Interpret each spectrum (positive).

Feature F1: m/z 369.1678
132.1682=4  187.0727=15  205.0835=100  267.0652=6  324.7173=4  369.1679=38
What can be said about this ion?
Tentative composition C20H26NaO5+. Observed at 280 s.
Assigned peaks: m/z 187.0727 C10H12NaO2+; m/z 205.0835 C10H14NaO3+; m/z 369.1679 C20H26NaO5+ (precursor)

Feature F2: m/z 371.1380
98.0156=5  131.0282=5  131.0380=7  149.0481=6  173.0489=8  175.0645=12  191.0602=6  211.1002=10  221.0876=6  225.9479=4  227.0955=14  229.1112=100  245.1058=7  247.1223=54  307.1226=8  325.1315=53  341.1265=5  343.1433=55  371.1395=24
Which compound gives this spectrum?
Mass differences fit CO to 343.1433, CH2O2 to 325.1315. Observed at 170 s.

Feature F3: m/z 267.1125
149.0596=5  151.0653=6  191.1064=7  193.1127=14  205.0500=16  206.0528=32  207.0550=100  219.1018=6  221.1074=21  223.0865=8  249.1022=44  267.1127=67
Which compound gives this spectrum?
Tentative composition C16H15N2O2+. Observed at 145 s.
Assigned peaks: m/z 149.0596 C9H9O2+; m/z 207.0550 C13H7N2O+ loss of C3H8O; m/z 221.1074 C15H13N2+ loss of CH2O2; m/z 223.0865 C14H11N2O+ loss of C2H4O; m/z 249.1022 C16H13N2O+ loss of H2O; m/z 267.1127 C16H15N2O2+ (precursor)

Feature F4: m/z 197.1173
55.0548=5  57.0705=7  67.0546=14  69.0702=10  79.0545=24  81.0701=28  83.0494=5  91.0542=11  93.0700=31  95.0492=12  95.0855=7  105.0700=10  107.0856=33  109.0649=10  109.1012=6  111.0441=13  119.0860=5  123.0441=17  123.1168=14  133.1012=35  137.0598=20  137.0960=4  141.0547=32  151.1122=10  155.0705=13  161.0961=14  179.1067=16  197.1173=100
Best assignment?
[M+H]+ of C11H16O3, probably Loliolide, CC1(C)CC(O)CC2(C)OC(=O)C=C12. Observed at 154 s.
Chance of each structure for C11H16O3 [M+H]+: Loliolide, CC1(C)CC(O)CC2(C)OC(=O)C=C12 (0.70); 9-ethyl-8-hydroxy-4-oxatricyclo[5.2.1.02,6]decan-3-one, CCC1C(O)C2CC1C1C(=O)OCC21 (0.05); 8-ethyl-9-hydroxy-4-oxatricyclo[5.2.1.02,6]decan-3-one, CCC1C(O)C2CC1C1COC(=O)C21 (0.04); 8-hydroxy-5,5-dimethyl-4-oxatricyclo[5.2.1.02,6]decan-3-one, CC1(C)OC(=O)C2C3CC(O)C(C3)C21 (0.04); other (0.17)
Assigned peaks: m/z 55.0548 C4H7+; m/z 57.0705 C4H9+; m/z 67.0546 C5H7+; m/z 69.0702 C5H9+; m/z 79.0545 C6H7+; m/z 81.0701 C6H9+; m/z 83.0494 C5H7O+; m/z 91.0542 C7H7+; m/z 93.0700 C7H9+; m/z 95.0492 C6H7O+; m/z 95.0855 C7H11+; m/z 105.0700 C8H9+ loss of C3H8O3; m/z 107.0856 C8H11+ loss of C3H6O3; m/z 109.0649 C7H9O+ loss of C4H8O2; m/z 109.1012 C8H13+ loss of C3H4O3; m/z 111.0441 C6H7O2+ loss of C5H10O; m/z 119.0860 C9H11+ loss of C2H6O3; m/z 123.0441 C7H7O2+ loss of C4H10O; m/z 123.1168 C9H15+ loss of C2H2O3; m/z 133.1012 C10H13+ loss of CH2O2 + H2O; m/z 137.0598 C8H9O2+ loss of C3H8O; m/z 137.0960 C9H13O+ loss of C2H4O2; m/z 141.0547 C7H9O3+ loss of C4H8; m/z 151.1122 C10H15O+ loss of CH2O2; m/z 155.0705 C8H11O3+ loss of C3H6; m/z 161.0961 C11H13O+ loss of 2 H2O; m/z 179.1067 C11H15O2+ loss of H2O; m/z 197.1173 C11H17O3+ (precursor)

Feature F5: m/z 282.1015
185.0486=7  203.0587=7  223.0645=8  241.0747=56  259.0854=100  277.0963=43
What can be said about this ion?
Likely metal adduct ion. Observed at 187 s.

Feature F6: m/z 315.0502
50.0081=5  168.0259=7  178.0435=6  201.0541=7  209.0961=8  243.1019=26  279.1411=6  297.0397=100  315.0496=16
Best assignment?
C16H11O7+; most likely C16H10O7 as [M+H]+. No structure assigned. Observed at 265 s.
Chance of each structure for C16H10O7 [M+H]+: Wedelolactone, COc1cc(O)c2c(c1)oc(=O)c1c3cc(O)c(O)cc3oc21 (0.29); Laccaic acid D, Cc1c(C(=O)O)c(O)cc2c1C(=O)c1c(O)cc(O)cc1C2=O (0.04); other (0.67)
Assigned peaks: m/z 201.0541 C12H9O3+; m/z 297.0397 C16H9O6+ loss of H2O; m/z 315.0496 C16H11O7+ (precursor)

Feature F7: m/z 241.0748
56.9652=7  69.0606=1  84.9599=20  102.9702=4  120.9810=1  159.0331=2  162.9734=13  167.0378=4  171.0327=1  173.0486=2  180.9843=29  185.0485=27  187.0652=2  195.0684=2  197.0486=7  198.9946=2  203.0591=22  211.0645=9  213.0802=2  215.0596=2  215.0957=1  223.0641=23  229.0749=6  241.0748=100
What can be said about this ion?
Mass differences fit H2O to 223.0641, CH2O to 211.0645. Observed at 186 s.

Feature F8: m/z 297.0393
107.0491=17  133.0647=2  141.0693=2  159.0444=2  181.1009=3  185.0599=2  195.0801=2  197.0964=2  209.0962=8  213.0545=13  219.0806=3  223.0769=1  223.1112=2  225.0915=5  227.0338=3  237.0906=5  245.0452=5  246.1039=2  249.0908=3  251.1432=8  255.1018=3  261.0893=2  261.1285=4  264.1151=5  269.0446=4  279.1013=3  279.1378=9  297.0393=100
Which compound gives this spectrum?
Tentative composition C16H9O6+. Observed at 262 s.

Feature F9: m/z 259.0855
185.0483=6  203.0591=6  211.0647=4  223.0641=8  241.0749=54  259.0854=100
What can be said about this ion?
Likely metal adduct ion. Observed at 186 s.

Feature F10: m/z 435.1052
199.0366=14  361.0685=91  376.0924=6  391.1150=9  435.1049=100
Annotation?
Tentative composition C22H20NaO8+. Observed at 332 s.
Assigned peaks: m/z 199.0366 C10H8NaO3+; m/z 361.0685 C19H14NaO6+ loss of C3H6O2; m/z 391.1150 C21H20NaO6+ loss of CO2; m/z 435.1049 C22H20NaO8+ (precursor)

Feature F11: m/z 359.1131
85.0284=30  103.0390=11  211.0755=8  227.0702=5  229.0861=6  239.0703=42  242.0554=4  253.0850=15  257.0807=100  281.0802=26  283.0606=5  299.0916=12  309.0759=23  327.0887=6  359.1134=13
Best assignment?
C19H19O7+; most likely C19H18O7 as [M+H]+. No structure assigned. Observed at 348 s.
Chance of each structure for C19H18O7 [M+H]+: Spectomycin A2, COC(=CC(=O)O)C1c2cc3cccc(O)c3c(O)c2C(=O)CC1(C)O (0.26); B-norviridin enol, COC1C(=O)C(=CO)C2(O)C(=O)c3c(ccc4c3CCC4=O)C2(C)C1O (0.08); Penixanthone D, COC(=O)C1CC23C(=O)C=C(C)C1(O)C2(C)Oc1cccc(O)c1C3=O (0.08); other (0.58)
Assigned peaks: m/z 85.0284 C4H5O2+; m/z 103.0390 C4H7O3+; m/z 211.0755 C14H11O2+; m/z 227.0702 C14H11O3+; m/z 229.0861 C14H13O3+; m/z 239.0703 C15H11O3+; m/z 253.0850 C16H13O3+; m/z 257.0807 C15H13O4+; m/z 281.0802 C17H13O4+ loss of C2H6O3; m/z 283.0606 C16H11O5+ loss of C3H8O2; m/z 299.0916 C17H15O5+ loss of C2H4O2; m/z 309.0759 C18H13O5+ loss of CH6O2; m/z 359.1134 C19H19O7+ (precursor)

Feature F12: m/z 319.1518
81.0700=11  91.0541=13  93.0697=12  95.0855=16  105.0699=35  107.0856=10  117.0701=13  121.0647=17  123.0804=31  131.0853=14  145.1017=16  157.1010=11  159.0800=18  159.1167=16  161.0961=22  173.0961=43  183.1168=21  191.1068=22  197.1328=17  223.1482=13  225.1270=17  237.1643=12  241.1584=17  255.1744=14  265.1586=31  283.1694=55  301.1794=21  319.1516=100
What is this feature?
By mass alone: 159.1167 C12H15+, 157.1010 C12H13+, 145.1017 C11H13+, 131.0853 C10H11+, 123.0804 C8H11O+, 121.0647 C8H9O+, 117.0701 C9H9+, 107.0856 C8H11+, 105.0699 C8H9+, 95.0855 C7H11+, 93.0697 C7H9+, 91.0541 C7H7+, 81.0700 C6H9+. Observed at 78 s.

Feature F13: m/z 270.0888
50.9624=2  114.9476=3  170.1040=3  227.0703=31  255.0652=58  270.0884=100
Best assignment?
Tentative formulas, best first: C12H17NO4P+ (score 0.33, explains 72%). Observed at 261 s.

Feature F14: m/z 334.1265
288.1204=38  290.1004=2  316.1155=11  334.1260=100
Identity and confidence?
C15H21NNaO6+; most likely C15H21NO6 as [M+Na]+. No structure assigned. Observed at 108 s.
Chance of each structure for C15H21NO6 [M+Na]+: Domoic acid, CC(=CC=CC(C)C(=O)O)C1CNC(C(=O)O)C1CC(=O)O (0.46); Isodomoic acid G, CC(C=CCC(C)C(=O)O)=C1CNC(C(=O)O)C1CC(=O)O (0.07); Isodomoic acid B, CC(=CCC=C(C)C1CNC(C(=O)O)C1CC(=O)O)C(=O)O (0.04); other (0.43)
Assigned peaks: m/z 288.1204 C14H19NNaO4+ loss of CH2O2; m/z 290.1004 C13H17NNaO5+ loss of C2H4O; m/z 316.1155 C15H19NNaO5+ loss of H2O; m/z 334.1260 C15H21NNaO6+ (precursor)

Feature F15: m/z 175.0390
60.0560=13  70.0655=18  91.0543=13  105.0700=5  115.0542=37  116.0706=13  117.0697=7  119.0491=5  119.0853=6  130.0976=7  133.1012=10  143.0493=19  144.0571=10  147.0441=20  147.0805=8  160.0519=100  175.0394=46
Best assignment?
Mass differences fit CO to 147.0441. By mass alone: 115.0542 C9H7+, 70.0655 C4H8N+. Observed at 254 s.

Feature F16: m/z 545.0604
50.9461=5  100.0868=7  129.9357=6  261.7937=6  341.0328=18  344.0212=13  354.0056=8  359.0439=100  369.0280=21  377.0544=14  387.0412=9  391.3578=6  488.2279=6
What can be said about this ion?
Mass differences fit C6H8O6 to 369.0280. By mass alone: 100.0868 C4H10N3+. Tentative formulas, best first: C21H21O15S+ (score 0.29, explains 68%). Observed at 236 s.

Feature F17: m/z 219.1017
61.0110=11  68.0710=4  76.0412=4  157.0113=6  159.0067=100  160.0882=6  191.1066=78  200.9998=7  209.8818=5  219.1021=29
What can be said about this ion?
Tentative composition C13H15O3+. Observed at 139 s.

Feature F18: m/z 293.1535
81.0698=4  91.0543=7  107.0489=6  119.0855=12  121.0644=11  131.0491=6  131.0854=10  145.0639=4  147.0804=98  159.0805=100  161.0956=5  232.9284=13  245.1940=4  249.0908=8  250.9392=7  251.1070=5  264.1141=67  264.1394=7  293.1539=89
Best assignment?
Tentative composition C20H21O2+. Observed at 253 s.
Assigned peaks: m/z 81.0698 C6H9+; m/z 91.0543 C7H7+; m/z 107.0489 C7H7O+; m/z 119.0855 C9H11+; m/z 121.0644 C8H9O+; m/z 131.0491 C9H7O+; m/z 131.0854 C10H11+; m/z 145.0639 C10H9O+; m/z 147.0804 C10H11O+; m/z 159.0805 C11H11O+; m/z 161.0956 C11H13O+; m/z 249.0908 C17H13O2+ loss of C3H8; m/z 251.1070 C17H15O2+ loss of C3H6; m/z 264.1141 C18H16O2+•; m/z 293.1539 C20H21O2+ (precursor)

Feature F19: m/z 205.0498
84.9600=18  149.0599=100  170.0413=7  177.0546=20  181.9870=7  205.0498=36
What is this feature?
Mass differences fit CO to 177.0546. Tentative formulas, best first: C11H9O4+ (score 0.57, explains 35%). If right, neutral C11H8O4, [M+H]+. Assuming C11H9O4+: peaks explained: 177.0546 C10H9O3+, 149.0599 C9H9O2+. Observed at 153 s.

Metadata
Instrument: Q Exactive
Preparation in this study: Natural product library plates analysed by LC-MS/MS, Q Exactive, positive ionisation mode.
Sample metadata: method: Q Exactive, positive mode; material: natural product library plate
Project: NIH NPAC ACONN Natural Products - Q-Exactive - Positive
Repository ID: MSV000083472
